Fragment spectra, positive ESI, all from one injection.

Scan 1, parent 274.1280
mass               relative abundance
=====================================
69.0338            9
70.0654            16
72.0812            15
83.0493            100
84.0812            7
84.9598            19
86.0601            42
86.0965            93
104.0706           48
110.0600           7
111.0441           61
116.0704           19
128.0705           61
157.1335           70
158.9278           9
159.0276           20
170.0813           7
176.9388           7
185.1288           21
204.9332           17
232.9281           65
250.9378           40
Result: Best ion formula, uncertain: C12H20NO6+. Estimated probability 0.53. RT 0.5 min.
Peak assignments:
- 69.0338 C4H5O+
- 70.0654 C4H8N+
- 72.0812 C4H10N+
- 83.0493 C5H7O+
- 84.0812 C5H10N+
- 86.0601 C4H8NO+
- 86.0965 C5H12N+
- 104.0706 C4H10NO2+
- 110.0600 C6H8NO+
- 111.0441 C6H7O2+
- 116.0704 C5H10NO2+
- 128.0705 C6H10NO2+
- 170.0813 C8H12NO3+

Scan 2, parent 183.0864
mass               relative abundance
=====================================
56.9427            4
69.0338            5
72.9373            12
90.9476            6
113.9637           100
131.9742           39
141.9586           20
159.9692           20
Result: The ion is C6H15O6+. Some main peaks are unassigned, so the spectrum may be mixed. RT 0.6 min.

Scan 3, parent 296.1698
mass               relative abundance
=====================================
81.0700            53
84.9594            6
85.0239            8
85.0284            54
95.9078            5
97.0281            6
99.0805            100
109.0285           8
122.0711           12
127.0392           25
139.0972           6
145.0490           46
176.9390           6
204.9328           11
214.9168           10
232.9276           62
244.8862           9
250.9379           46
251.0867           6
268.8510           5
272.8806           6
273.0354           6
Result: By mass alone: 139.0972 C6H11N4+, 122.0711 C6H8N3+, 109.0285 C6H5O2+, 99.0805 C6H11O+, 85.0284 C4H5O2+, 81.0700 C6H9+. RT 0.7 min.

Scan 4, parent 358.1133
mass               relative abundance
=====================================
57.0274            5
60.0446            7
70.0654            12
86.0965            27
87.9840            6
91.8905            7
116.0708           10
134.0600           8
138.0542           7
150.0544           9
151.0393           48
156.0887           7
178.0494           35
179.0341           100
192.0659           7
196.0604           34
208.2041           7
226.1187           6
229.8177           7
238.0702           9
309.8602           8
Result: Best ion formula, uncertain: C15H20NO9+. This scan alone may not settle the call. Estimated probability 0.90. RT 0.9 min.
Peak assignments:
- 60.0446 C2H6NO+
- 70.0654 C4H8N+
- 86.0965 C5H12N+
- 116.0708 C5H10NO2+
- 134.0600 C8H8NO+
- 138.0542 C7H8NO2+
- 150.0544 C8H8NO2+
- 151.0393 C8H7O3+
- 178.0494 C9H8NO3+
- 179.0341 C9H7O4+
- 192.0659 C10H10NO3+
- 196.0604 C9H10NO4+
- 238.0702 C11H12NO5+

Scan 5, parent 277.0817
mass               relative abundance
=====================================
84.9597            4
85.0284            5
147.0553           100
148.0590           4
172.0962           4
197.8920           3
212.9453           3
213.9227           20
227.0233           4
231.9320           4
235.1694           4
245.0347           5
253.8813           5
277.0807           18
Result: By mass alone: 85.0284 C4H5O2+. Ranked ion formulas (unconfirmed): C13H13N2O5+ 0.11. RT 1.5 min.

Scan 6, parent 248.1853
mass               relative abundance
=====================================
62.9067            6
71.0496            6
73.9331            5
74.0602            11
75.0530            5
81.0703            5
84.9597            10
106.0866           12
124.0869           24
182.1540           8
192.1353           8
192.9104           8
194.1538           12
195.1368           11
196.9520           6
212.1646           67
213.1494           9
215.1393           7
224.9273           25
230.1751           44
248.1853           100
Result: Ion C12H26NO4+, likely [M+H]+ of C12H25NO4; structure open. Estimated probability 0.78. RT 2.2 min.
Ranked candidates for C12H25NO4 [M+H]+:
- CCCCCCC(O)C1NC(CO)C(O)C1O: 8%
- 2-hexyl-6-(hydroxymethyl)piperidine-3,4,5-triol, CCCCCCC1NC(CO)C(O)C(O)C1O: 5%
- other: 87%
Peak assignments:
- 71.0496 C4H7O+
- 74.0602 C3H8NO+
- 81.0703 C6H9+
- 106.0866 C4H12NO2+
- 182.1540 C11H20NO+ loss of CH6O3
- 194.1538 C12H20NO+ loss of 3 H2O
- 212.1646 C12H22NO2+ loss of 2 H2O
- 213.1494 C12H21O3+ loss of H2O + NH3
- 230.1751 C12H24NO3+ loss of H2O
- 248.1853 C12H26NO4+ precursor

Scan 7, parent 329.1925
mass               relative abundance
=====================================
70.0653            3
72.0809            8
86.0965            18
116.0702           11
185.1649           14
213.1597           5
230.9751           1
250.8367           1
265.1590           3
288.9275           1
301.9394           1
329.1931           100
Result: By mass alone: 116.0702 C5H10NO2+, 86.0965 C5H12N+, 72.0809 C4H10N+, 70.0653 C4H8N+. Commonly read as 86.0965 (leucine or isoleucine immonium), 70.0653 (proline immonium), though other structures fit. RT 2.3 min.

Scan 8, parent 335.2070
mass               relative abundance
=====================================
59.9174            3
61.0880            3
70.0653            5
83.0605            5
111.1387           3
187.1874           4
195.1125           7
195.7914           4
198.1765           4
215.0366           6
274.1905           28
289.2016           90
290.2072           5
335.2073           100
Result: Losses from the precursor: CH2O2 to 289.2016. Ranked ion formulas (unconfirmed): C17H27N4O3+ 0.75. If right, neutral C17H26N4O3, [M+H]+. If C17H27N4O3+: peaks explained: 289.2016 C16H25N4O+, 274.1905 C16H24N3O+, 195.1125 C10H15N2O2+, 83.0605 C4H7N2+, 70.0653 C4H8N+. RT 2.3 min.

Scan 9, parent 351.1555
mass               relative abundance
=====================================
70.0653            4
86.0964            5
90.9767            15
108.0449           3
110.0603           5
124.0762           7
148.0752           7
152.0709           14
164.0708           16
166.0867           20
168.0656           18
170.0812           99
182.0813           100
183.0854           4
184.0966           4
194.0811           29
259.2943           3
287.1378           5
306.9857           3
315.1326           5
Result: Best ion formula, uncertain: C17H23N2O6+. This scan alone may not settle the call. Estimated probability 0.55. RT 2.6 min.
Peak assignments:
- 86.0964 C5H12N+
- 110.0603 C6H8NO+
- 124.0762 C7H10NO+
- 148.0752 C9H10NO+
- 152.0709 C8H10NO2+
- 164.0708 C9H10NO2+
- 166.0867 C9H12NO2+
- 168.0656 C8H10NO3+
- 170.0812 C8H12NO3+
- 182.0813 C9H12NO3+
- 194.0811 C10H12NO3+
- 315.1326 C17H19N2O4+ loss of 2 H2O

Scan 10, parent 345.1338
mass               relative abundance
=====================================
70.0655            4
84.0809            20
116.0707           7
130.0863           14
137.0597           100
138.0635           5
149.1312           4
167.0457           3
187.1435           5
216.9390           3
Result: By mass alone: 130.0863 C6H12NO2+, 116.0707 C5H10NO2+, 84.0809 C5H10N+. Commonly read as 84.0809 (lysine or pipecolate immonium), though other structures fit. RT 2.6 min.

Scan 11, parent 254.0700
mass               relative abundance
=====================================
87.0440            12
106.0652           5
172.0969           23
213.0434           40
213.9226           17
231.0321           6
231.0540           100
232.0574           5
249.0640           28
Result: Likely metal adduct ion. Estimated probability 0.73. RT 2.7 min.

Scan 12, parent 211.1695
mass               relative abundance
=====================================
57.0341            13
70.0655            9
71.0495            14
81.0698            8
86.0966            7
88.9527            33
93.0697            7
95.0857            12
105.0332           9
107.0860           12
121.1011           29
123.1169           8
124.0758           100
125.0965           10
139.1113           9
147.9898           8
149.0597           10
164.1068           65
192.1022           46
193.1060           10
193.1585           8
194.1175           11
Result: Best ion formula, uncertain: C13H23O2+. Some main peaks are unassigned, so the spectrum may be mixed. RT 2.7 min.

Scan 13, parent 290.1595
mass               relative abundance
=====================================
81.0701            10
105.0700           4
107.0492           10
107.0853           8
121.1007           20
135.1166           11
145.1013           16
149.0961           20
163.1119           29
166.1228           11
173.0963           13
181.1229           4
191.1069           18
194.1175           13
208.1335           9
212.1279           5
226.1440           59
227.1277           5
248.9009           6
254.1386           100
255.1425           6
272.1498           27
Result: Best ion formula, uncertain: C13H24NO6+. This spectrum alone may not be enough to confirm it. Estimated probability 0.67. RT 2.8 min.
Peak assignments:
- 81.0701 C6H9+
- 105.0700 C8H9+
- 107.0492 C7H7O+
- 107.0853 C8H11+
- 121.1007 C9H13+
- 135.1166 C10H15+
- 145.1013 C11H13+
- 149.0961 C10H13O+
- 163.1119 C11H15O+
- 166.1228 C10H16NO+
- 173.0963 C12H13O+
- 181.1229 C11H17O2+
- 191.1069 C12H15O2+ loss of CH9NO4
- 194.1175 C11H16NO2+ loss of C2H8O4
- 208.1335 C12H18NO2+ loss of CH6O4
- 212.1279 C11H18NO3+ loss of C2H6O3
- 226.1440 C12H20NO3+ loss of CH2O2 + H2O
- 227.1277 C12H19O4+ loss of CH5NO2
- 254.1386 C13H20NO4+ loss of 2 H2O
- 272.1498 C13H22NO5+ loss of H2O

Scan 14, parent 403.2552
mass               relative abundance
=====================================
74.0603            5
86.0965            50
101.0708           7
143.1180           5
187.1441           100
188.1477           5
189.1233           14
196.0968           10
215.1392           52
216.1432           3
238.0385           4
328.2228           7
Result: Best ion formula, uncertain: C18H35N4O6+. Estimated probability 0.59. RT 2.8 min.
Peak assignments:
- 74.0603 C3H8NO+
- 86.0965 C5H12N+
- 101.0708 C4H9N2O+
- 143.1180 C7H15N2O+
- 187.1441 C9H19N2O2+
- 189.1233 C8H17N2O3+
- 196.0968 C10H14NO3+
- 215.1392 C10H19N2O3+
- 328.2228 C16H30N3O4+ loss of C2H5NO2

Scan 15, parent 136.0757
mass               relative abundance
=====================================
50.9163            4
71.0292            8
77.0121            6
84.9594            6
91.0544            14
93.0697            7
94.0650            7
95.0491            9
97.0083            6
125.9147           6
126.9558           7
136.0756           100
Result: The ion is C8H10NO+. RT 2.9 min.

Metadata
Source: Mus musculus
Instrument: Q Exactive
Preparation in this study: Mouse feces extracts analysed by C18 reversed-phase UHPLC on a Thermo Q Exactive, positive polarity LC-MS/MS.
Medium: low-fat diet
Material: feces
Genotype: wild type
Study: SEED - Fpr1
Tags: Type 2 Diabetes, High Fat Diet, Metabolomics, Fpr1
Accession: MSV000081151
